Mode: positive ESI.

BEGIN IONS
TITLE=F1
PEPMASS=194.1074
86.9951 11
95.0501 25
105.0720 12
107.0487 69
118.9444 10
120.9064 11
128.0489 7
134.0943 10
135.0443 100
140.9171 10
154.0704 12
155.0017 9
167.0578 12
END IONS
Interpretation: Unknown. It comes off at 5.7 min.

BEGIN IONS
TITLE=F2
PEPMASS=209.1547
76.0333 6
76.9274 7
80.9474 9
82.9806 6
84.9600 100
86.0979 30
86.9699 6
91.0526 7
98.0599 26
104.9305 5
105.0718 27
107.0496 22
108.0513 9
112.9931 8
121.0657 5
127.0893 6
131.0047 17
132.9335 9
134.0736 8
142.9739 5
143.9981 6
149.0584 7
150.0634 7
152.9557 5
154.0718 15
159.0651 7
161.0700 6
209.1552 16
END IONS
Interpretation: By mass alone: 121.0657 C8H9O+, 107.0496 C7H7O+. It comes off at 5.8 min.

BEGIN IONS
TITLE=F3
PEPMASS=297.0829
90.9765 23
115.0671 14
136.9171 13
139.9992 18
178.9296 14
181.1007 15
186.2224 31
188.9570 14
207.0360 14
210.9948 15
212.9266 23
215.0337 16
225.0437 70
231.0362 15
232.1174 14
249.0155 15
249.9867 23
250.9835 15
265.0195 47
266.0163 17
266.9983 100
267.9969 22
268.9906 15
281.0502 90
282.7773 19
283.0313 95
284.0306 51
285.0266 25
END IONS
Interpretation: Likely siloxane background ion. This scan alone may not settle the call. It comes off at 5.9 min.

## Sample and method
Mass spectrometer: maXis
Study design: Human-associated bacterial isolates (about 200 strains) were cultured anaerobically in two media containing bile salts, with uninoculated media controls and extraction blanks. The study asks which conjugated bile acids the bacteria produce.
Sample metadata: method: polar C18 reverse phase, positive ESI, maXis Q-ToF; run type: blank
Title: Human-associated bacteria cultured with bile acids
